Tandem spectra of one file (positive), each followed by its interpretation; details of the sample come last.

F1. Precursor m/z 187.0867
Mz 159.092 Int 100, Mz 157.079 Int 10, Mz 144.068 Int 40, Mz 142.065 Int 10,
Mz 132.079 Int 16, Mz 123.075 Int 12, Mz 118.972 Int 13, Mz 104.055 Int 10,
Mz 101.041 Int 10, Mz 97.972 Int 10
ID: Ion C11H11N2O+, likely [M+H]+ of C11H10N2O; structure open. Eluted at 235 s.
Fragment ions: 132.079 C9H10N+ loss of C2HNO; 142.065 C10H8N+ loss of CH3NO; 159.092 C10H11N2+ loss of CO

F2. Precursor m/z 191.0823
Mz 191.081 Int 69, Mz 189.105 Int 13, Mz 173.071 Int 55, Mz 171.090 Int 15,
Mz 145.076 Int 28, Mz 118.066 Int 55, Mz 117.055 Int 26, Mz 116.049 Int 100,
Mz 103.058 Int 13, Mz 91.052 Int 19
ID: Ion C10H11N2O2+, likely [M+H]+ of C10H10N2O2; structure open. Eluted at 226 s.
Fragment ions: 116.049 C8H6N+ loss of C2H5NO2; 118.066 C8H8N+ loss of C2H3NO2; 145.076 C9H9N2+ loss of CH2O2; 173.071 C10H9N2O+ loss of H2O; 191.081 precursor

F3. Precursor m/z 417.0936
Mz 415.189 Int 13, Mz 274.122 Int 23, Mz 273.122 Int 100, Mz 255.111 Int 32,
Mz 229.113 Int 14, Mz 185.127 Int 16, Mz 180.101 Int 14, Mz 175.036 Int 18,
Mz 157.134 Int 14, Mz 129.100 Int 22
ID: Best ion formula, uncertain: C19H17N2O9+. Another ion of the same compound would help confirm this. Eluted at 239 s.

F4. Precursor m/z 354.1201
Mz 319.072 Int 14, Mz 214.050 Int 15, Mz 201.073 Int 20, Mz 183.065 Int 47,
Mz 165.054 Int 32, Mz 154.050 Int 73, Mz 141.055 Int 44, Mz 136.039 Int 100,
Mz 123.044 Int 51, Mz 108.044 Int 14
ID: Best ion formula, uncertain: C17H18FN3NaO3+. Another ion of the same compound would help confirm this. Eluted at 233 s.
Fragment ions: 141.055 C7H9O3+; 154.050 C7H8NO3+; 165.054 C9H9O3+ loss of C8H9FN3Na; 214.050 C12H8NO3+ loss of C5H10FN2Na

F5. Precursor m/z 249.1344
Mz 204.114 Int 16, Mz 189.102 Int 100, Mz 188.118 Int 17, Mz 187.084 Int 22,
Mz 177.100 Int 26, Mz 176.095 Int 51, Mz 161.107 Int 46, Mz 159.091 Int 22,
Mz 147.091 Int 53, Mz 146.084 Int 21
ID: Best ion formula, uncertain: C15H18N2Na+. Another ion of the same compound would help confirm this. Much of the strong signal is not assigned to this ion. Eluted at 228 s.

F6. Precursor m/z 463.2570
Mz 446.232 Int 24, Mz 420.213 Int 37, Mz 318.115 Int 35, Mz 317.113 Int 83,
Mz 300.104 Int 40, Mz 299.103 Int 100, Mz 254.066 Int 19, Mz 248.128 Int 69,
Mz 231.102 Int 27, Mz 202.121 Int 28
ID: Ion C23H35N4O6+, likely [M+H]+ of C23H34N4O6; structure open. This scan alone may not settle the call. Eluted at 231 s.
Fragment ions: 202.121 C13H16NO+; 231.102 C14H15O3+; 248.128 C14H18NO3+; 254.066 C11H12NO6+; 317.113 C16H17N2O5+ loss of C7H18N2O; 420.213 C21H30N3O6+ loss of C2H5N

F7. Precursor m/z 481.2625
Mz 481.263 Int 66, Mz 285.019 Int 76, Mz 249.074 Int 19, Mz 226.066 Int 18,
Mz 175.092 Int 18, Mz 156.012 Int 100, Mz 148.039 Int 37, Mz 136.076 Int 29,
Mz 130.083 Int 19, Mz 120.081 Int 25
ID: By mass alone: 120.081 C8H10N+. Often a marker: 120.081 (phenylalanine immonium); isomers are possible. No formula scored well. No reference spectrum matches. Eluted at 220 s.

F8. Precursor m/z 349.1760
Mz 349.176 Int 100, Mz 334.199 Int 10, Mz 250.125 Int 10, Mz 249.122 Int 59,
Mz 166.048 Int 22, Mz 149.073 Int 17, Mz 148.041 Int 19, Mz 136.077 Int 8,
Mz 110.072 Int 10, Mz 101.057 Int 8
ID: Ion C18H25N2O5+, likely [M+H]+ of C18H24N2O5; structure open. This scan alone may not settle the call. Eluted at 215 s.
Fragment ions: 166.048 C8H8NO3+ loss of C10H17NO2; 249.122 C13H17N2O3+ loss of C5H8O2; 349.176 precursor

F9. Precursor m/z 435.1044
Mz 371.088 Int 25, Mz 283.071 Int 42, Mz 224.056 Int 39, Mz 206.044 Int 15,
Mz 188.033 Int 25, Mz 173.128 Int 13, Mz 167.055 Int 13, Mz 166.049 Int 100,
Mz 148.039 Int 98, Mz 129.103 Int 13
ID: Ion C19H19N2O10+, likely [M+H]+ of C19H18N2O10; structure open. Eluted at 237 s.
Fragment ions: 148.039 C8H6NO2+; 166.049 C8H8NO3+; 188.033 C10H6NO3+; 206.044 C10H8NO4+; 224.056 C10H10NO5+; 283.071 C15H11N2O4+ loss of C4H8O6; 371.088 C18H15N2O7+ loss of CH2O2 + H2O

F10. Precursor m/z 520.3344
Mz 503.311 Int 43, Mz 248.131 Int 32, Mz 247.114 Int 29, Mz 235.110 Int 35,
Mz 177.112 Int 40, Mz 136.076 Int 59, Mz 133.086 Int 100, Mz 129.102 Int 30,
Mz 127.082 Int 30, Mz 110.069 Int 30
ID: Best ion formula, uncertain: C22H50NO12+. This scan alone may not settle the call. Eluted at 228 s.

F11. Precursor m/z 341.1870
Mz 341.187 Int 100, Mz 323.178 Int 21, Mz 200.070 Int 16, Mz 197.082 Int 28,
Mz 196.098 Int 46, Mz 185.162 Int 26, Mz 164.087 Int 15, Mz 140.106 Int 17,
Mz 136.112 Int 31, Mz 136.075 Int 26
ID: By mass alone: 136.112 C9H14N+. No formula scored well. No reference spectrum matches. Eluted at 222 s.

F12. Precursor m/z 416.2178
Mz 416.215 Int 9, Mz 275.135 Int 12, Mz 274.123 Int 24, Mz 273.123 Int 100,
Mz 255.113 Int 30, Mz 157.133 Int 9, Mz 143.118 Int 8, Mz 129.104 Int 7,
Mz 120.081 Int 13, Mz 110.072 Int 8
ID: Best ion formula, uncertain: C22H30N3O5+. Eluted at 233 s.
Fragment ions: 110.072 C5H8N3+; 120.081 C8H10N+; 143.118 C7H15N2O+; 157.133 C8H17N2O+; 255.113 C15H15N2O2+ loss of C7H15NO3; 273.123 C15H17N2O3+ loss of C7H13NO2; 274.123 C19H16NO+ loss of C3H14N2O4; 416.215 precursor

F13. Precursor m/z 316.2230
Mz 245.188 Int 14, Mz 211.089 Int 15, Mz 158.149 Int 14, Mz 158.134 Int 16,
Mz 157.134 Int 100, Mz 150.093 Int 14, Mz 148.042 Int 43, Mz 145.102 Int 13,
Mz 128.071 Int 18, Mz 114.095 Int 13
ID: Best ion formula, uncertain: C15H30N3O4+. This scan alone may not settle the call. Eluted at 213 s.

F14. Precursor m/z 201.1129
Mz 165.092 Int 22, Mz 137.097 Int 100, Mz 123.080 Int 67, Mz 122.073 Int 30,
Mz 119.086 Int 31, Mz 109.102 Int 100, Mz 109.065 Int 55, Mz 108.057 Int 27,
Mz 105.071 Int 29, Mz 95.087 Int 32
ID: Ion C10H17O4+, likely [M+H]+ of C10H16O4; structure open. Eluted at 225 s.
Fragment ions: 95.087 C7H11+ loss of C3H6O4; 105.071 C8H9+ loss of C2H8O4; 109.065 C7H9O+ loss of C3H8O3; 119.086 C9H11+ loss of CH6O4; 123.080 C8H11O+ loss of C2H6O3; 137.097 C9H13O+ loss of CH2O2 + H2O; 165.092 C10H13O2+ loss of 2 H2O

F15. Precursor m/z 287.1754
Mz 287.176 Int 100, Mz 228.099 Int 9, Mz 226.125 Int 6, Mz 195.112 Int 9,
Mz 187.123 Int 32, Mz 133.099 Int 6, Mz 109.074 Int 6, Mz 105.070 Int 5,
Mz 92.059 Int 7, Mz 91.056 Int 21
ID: Ion C17H23N2O2+, likely [M+H]+ of C17H22N2O2; structure open. Eluted at 242 s.

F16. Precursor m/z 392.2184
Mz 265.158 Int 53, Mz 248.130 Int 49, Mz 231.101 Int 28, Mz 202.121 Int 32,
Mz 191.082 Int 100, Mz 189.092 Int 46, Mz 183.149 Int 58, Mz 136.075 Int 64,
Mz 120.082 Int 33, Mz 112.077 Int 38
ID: Best ion formula, uncertain: C20H30N3O5+. This scan alone may not settle the call. Eluted at 225 s.
Fragment ions: 120.082 C8H10N+; 136.075 C8H10NO+; 183.149 C10H19N2O+; 189.092 C12H13O2+; 191.082 C10H11N2O2+; 202.121 C13H16NO+ loss of C7H14N2O4; 231.101 C14H15O3+ loss of C6H15N3O2; 265.158 C19H21O+ loss of CH9N3O4

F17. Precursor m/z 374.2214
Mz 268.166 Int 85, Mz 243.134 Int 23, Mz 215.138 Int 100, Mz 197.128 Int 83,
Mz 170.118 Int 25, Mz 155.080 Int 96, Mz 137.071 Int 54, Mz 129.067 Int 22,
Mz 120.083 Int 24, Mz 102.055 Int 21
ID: By mass alone: 102.055 C4H8NO2+. No formula scored well. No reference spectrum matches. Eluted at 212 s.

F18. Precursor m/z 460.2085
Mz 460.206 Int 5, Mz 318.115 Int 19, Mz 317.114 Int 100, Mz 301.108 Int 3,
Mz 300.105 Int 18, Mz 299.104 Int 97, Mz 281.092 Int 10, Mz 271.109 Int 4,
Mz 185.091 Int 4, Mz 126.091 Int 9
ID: Best ion formula, uncertain: C23H30N3O7+. Eluted at 227 s.
Fragment ions: 126.091 C7H12NO+; 281.092 C16H13N2O3+ loss of C7H17NO4; 317.114 C16H17N2O5+ loss of C7H13NO2; 460.206 precursor

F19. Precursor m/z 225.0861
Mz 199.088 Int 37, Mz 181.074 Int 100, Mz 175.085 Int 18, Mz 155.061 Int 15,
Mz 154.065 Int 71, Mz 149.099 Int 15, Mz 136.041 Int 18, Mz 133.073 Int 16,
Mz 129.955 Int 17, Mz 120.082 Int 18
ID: By mass alone: 120.082 C8H10N+. Often a marker: 120.082 (phenylalanine immonium); isomers are possible. No formula scored well. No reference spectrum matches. Eluted at 207 s.

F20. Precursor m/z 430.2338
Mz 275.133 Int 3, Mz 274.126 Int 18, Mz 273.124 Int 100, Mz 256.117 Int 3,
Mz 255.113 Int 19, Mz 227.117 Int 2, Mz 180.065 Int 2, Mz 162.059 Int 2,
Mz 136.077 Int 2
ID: Ion C23H32N3O5+, likely [M+H]+ of C23H31N3O5; structure open. Eluted at 239 s.
Fragment ions: 255.113 C15H15N2O2+ loss of C8H17NO3; 273.124 C15H17N2O3+ loss of C8H15NO2

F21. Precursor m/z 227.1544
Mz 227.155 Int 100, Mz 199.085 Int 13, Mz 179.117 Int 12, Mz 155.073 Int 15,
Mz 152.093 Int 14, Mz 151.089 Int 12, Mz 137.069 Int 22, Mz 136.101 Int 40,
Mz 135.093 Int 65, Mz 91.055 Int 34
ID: Ion C15H19N2+, likely [M+H]+ of C15H18N2; structure open. Eluted at 229 s.

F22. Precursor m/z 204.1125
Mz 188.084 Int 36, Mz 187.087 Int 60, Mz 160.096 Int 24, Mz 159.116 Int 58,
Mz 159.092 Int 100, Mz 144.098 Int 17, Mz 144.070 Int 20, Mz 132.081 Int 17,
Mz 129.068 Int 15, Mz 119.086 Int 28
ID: Ion C11H14N3O+, likely [M+H]+ of C11H13N3O; structure open. Much of the strong signal is not assigned to this ion. Eluted at 235 s.

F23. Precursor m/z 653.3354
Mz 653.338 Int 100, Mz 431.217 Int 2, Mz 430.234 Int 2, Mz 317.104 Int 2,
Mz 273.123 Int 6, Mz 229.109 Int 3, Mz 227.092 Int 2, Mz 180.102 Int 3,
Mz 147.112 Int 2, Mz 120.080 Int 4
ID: By mass alone: 147.112 C6H15N2O2+. No formula scored well. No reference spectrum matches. Eluted at 243 s.

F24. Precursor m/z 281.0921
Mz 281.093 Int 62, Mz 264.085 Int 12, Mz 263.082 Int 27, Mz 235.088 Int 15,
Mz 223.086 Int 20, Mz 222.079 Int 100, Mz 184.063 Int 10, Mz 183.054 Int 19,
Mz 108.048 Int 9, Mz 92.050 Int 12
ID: Ion C16H13N2O3+, likely [M+H]+ of C16H12N2O3; structure open. Eluted at 219 s.
Fragment ions: 92.050 C6H6N+ loss of C10H7NO3; 183.054 C11H7N2O+ loss of C5H6O2; 223.086 C14H11N2O+ loss of C2H2O2; 263.082 C16H11N2O2+ loss of H2O; 281.093 precursor

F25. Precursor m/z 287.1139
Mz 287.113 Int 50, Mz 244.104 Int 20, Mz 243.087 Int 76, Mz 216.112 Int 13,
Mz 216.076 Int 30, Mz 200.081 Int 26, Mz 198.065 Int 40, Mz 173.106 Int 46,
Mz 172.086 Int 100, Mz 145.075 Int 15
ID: Likely 10-(2-hydroxyethyl)-7,8-dimethylbenzo[g]pteridine-2,4-dione, Cc1cc2nc3c(=O)[nH]c(=O)nc-3n(CCO)c2cc1C (C14H14N4O3, [M+H]+). Likely class: Pteridines and derivatives. Eluted at 211 s.
Candidates for C14H14N4O3 [M+H]+, with the chance of each: 10-(2-hydroxyethyl)-7,8-dimethylbenzo[g]pteridine-2,4-dione, Cc1cc2nc3c(=O)[nH]c(=O)nc-3n(CCO)c2cc1C: 0.77; not listed: 0.23
Fragment ions: 145.075 C9H9N2+ loss of C5H6N2O3; 172.086 C10H10N3+ loss of C4H5NO3; 173.106 C11H13N2+ loss of C3H2N2O3; 198.065 C11H8N3O+ loss of C3H7NO2; 200.081 C11H10N3O+ loss of C3H5NO2; 216.076 C11H10N3O2+ loss of C3H5NO; 216.112 C12H14N3O+ loss of C2HNO2; 243.087 C12H11N4O2+ loss of C2H4O; 287.113 precursor

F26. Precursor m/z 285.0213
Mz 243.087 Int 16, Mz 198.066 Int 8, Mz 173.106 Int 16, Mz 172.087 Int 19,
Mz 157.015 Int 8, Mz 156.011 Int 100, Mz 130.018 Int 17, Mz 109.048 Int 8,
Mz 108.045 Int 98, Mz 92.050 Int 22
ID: Likely Sulfachloropyridazine, Nc1ccc(S(=O)(=O)Nc2ccc(Cl)nn2)cc1 (C10H9ClN4O2S, [M+H]+). Eluted at 215 s.
Candidates for C10H9ClN4O2S [M+H]+, with the chance of each: Sulfachloropyridazine, Nc1ccc(S(=O)(=O)Nc2ccc(Cl)nn2)cc1: 0.85; Sulfaclozine, Nc1ccc(S(=O)(=O)Nc2cncc(Cl)n2)cc1: 0.04; not listed: 0.11
Fragment ions: 92.050 C6H6N+ (*c1ccc(N)cc1); 108.045 C6H6NO+ loss of C4H4ClN3OS; 156.011 C6H6NO2S+ (*S(=O)(=O)c1ccc(N)cc1); 172.087 C10H10N3+ loss of ClNO2S

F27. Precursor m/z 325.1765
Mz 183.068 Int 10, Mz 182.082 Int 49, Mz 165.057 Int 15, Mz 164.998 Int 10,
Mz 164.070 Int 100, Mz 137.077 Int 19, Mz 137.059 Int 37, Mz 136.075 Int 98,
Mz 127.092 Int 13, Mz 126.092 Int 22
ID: Best ion formula, uncertain: C19H26NaO3+. Another ion of the same compound would help confirm this. Much of the strong signal is not assigned to this ion. Eluted at 229 s.

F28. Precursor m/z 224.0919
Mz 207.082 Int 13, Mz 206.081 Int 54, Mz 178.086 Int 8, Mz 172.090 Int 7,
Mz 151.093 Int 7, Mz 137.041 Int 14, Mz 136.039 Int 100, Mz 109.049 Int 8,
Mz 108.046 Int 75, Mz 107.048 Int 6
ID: Ion C11H14NO4+, likely [M+H]+ of C11H13NO4; structure open. Likely class: Benzene and substituted derivatives. This scan alone may not settle the call. Eluted at 241 s.
Candidates for C11H13NO4 [M+H]+, with the chance of each: 5-(butanoylamino)-2-hydroxybenzoic acid, CCCC(=O)Nc1ccc(O)c(C(=O)O)c1: 0.42; 2-hydroxy-5-(2-methylpropanoylamino)benzoic acid, CC(C)C(=O)Nc1ccc(O)c(C(=O)O)c1: 0.07; not listed: 0.51
Fragment ions: 107.048 C7H7O+ loss of C4H7NO3; 136.039 C7H6NO2+ loss of C4H8O2; 178.086 C10H12NO2+ loss of CH2O2; 206.081 C11H12NO3+ loss of H2O

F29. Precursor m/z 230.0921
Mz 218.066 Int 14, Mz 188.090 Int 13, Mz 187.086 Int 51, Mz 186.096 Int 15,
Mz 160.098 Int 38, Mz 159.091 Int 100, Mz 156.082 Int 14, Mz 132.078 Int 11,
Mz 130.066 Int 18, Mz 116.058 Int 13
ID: Ion C12H12N3O2+, likely [M+H]+ of C12H11N3O2; structure open. Eluted at 234 s.
Fragment ions: 130.066 C9H8N+ loss of C3H4N2O2; 159.091 C10H11N2+ loss of C2HNO2; 187.086 C11H11N2O+ loss of HNCO

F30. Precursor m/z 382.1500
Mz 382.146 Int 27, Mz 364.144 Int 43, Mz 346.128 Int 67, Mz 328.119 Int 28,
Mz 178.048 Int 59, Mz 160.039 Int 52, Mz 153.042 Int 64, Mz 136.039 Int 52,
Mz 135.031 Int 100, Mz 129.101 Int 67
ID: Losses from the precursor: 2 H2O to 346.128, 3 H2O to 328.119. No formula scored well. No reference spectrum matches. Eluted at 220 s.

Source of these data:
Listed for the study as a whole: Homo sapiens, Rattus norvegicus
MS platform: maXis
Preparation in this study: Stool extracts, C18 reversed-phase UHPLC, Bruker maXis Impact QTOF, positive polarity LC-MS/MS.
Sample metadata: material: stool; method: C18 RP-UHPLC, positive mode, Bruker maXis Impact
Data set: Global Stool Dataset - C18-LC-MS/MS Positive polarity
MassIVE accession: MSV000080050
